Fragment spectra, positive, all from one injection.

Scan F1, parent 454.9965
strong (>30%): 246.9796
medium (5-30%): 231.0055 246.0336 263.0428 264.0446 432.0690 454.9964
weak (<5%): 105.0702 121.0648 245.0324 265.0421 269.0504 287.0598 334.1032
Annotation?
Candidate ion formulas, none certain: C9H14N4NaO12P2+ (score 0.45, explains 89%). Retention 1.8 min.

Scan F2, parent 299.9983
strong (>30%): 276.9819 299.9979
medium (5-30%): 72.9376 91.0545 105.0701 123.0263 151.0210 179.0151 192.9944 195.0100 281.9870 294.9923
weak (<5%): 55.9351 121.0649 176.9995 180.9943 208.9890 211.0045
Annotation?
Likely iron adduct ion: FeC10H14NO4S+. (p = 0.89). Retention 1.8 min.

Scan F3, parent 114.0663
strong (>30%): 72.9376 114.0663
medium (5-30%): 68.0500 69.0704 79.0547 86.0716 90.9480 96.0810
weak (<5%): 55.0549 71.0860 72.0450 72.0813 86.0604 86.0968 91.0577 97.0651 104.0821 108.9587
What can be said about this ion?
The ion is C4H8N3O+. Retention 1.7 min.

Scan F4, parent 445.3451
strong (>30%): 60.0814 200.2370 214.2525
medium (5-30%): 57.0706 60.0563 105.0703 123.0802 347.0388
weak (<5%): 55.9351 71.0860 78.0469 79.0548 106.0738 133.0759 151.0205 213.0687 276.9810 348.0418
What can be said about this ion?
Fragments with one fitting formula: 105.0703 C8H9+, 60.0814 C3H10N+, 57.0706 C4H9+. Candidate ion formulas, none certain: C24H49N2O3S+ (score 0.16, explains 70%). Retention 1.8 min.

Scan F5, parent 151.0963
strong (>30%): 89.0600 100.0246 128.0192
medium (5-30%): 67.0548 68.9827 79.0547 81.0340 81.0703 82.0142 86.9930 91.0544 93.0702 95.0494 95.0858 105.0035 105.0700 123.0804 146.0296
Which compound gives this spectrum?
[M+H]+ of C6H14O4; best candidate, uncertain: Triethylene glycol, OCCOCCOCCO. Some main peaks are unassigned, so the spectrum may be mixed. Retention 1.9 min.

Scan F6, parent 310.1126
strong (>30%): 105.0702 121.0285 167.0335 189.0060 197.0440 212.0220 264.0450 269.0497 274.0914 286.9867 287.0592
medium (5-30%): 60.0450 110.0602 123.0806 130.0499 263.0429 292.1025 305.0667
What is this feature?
[M+H]+ of C11H19NO9; probably N-acetylneuraminate, CC(=O)NC1C(O)CC(O)(C(=O)O)OC1C(O)C(O)CO or a near isomer. Likely class: Organooxygen compounds. (p = 0.74). Retention 1.9 min.
Ranked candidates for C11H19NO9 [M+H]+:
  N-acetylneuraminate, CC(=O)NC1C(O)CC(O)(C(=O)O)OC1C(O)C(O)CO (28%)
  Aceneuramic acid, CC(=O)NC(C(O)CC(=O)C(=O)O)C(O)C(O)C(O)CO (14%)
  CC(=O)NC(C(O)C(O)CO)C1OC(O)(C(=O)O)CC1O (8%)
  CC(=O)NC1C(O)CC2(OC1C(O)C(O)CO)OC2(O)O (7%)
  CC(=O)NC1C(O)CC(O)(C(=O)O)OC(C(O)CO)C1O (6%)
  something else (37%)
Assigned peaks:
  292.1025 = C11H18NO8+ (loss of H2O)
  274.0914 = C11H16NO7+ (loss of 2 H2O)
  197.0440 = C9H9O5+ (loss of C2H11NO4)
  167.0335 = C8H7O4+ (loss of C3H13NO5)
  130.0499 = C5H8NO3+ (loss of C6H12O6)
  123.0806 = C8H11O+ (loss of C3H9NO8)
  121.0285 = C7H5O2+ (loss of C4H15NO7)
  110.0602 = C6H8NO+
  105.0702 = C8H9+
  60.0450 = C2H6NO+

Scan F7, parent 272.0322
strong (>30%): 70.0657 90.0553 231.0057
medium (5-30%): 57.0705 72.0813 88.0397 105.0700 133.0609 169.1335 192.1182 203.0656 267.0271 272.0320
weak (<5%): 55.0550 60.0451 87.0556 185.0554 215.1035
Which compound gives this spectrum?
Fragments with one fitting formula: 105.0700 C8H9+, 90.0553 C3H8NO2+, 88.0397 C3H6NO2+, 70.0657 C4H8N+, 57.0705 C4H9+. Retention 1.9 min.

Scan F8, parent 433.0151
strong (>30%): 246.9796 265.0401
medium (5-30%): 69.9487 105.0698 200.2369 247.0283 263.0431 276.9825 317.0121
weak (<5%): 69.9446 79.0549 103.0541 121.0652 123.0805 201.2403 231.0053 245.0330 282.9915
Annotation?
Fragments with one fitting formula: 105.0698 C8H9+. Candidate ion formulas, none certain: C9H15N4O12P2+ (score 0.31, explains 80%); C18H13N2O7S2+ (score 0.11, explains 83%). Retention 1.8 min.

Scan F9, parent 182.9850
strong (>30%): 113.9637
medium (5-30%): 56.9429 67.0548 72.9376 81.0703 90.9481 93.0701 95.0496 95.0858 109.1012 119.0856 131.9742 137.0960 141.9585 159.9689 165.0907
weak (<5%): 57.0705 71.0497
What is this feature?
Reads as inorganic or metal-containing ion. (p = 0.80). Retention 1.7 min.

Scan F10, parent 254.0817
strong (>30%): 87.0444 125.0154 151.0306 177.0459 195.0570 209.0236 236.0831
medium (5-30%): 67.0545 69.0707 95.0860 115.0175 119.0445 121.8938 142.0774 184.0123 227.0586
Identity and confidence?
Neutral losses: C2H7N to 209.0236. Fragments with one fitting formula: 87.0444 C4H7O2+, 69.0707 C5H9+, 67.0545 C5H7+. Retention 1.8 min.

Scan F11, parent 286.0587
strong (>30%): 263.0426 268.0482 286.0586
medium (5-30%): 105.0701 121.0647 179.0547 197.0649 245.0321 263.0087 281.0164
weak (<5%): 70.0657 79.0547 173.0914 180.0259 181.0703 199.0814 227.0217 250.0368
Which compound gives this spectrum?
Neutral losses: H2O to 268.0482. Fragments with one fitting formula: 105.0701 C8H9+. Retention 1.8 min.

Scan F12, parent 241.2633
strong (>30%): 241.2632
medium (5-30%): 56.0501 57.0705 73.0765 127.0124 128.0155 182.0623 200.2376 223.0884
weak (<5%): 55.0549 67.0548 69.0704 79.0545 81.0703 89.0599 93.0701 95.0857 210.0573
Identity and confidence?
Fragments with one fitting formula: 73.0765 C3H9N2+, 69.0704 C5H9+, 57.0705 C4H9+, 56.0501 C3H6N+, 55.0549 C4H7+. Retention 1.9 min.

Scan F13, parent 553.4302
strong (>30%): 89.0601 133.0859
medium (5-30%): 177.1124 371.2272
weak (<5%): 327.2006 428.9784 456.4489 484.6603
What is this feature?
Ion C29H61O9+, likely [M+H]+ of C29H60O9; structure open. (p = 0.82). Retention 1.8 min.
Ranked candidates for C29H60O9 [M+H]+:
  CCCCCCCCCCCC(C)OCCOCCOCCOCCOCCOCCOCCOCCO (14%)
  CCCCCCCCCCCCCOCCOCCOCCOCCOCCOCCOCCOCCO (11%)
  something else (75%)
Assigned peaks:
  371.2272 = C16H35O9+ (loss of C13H26)
  89.0601 = C4H9O2+

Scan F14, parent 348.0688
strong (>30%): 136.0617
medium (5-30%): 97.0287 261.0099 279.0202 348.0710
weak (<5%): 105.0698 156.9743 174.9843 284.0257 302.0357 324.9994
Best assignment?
The ion is C11H19KNO9+. This ion alone may not settle the call. Retention 1.9 min.

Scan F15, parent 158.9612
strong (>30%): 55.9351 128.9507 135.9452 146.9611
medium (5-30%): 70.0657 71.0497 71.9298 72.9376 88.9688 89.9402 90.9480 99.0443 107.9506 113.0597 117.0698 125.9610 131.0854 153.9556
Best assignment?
Reads as inorganic or metal-containing ion. (p = 0.80). Retention 1.7 min.

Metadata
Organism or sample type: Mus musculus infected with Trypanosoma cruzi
MS platform: q-exactive plus
Sample metadata: material: left ventricle, inner wall; treatment: Trypanosoma cruzi infection; health: chronic Chagas disease
Title: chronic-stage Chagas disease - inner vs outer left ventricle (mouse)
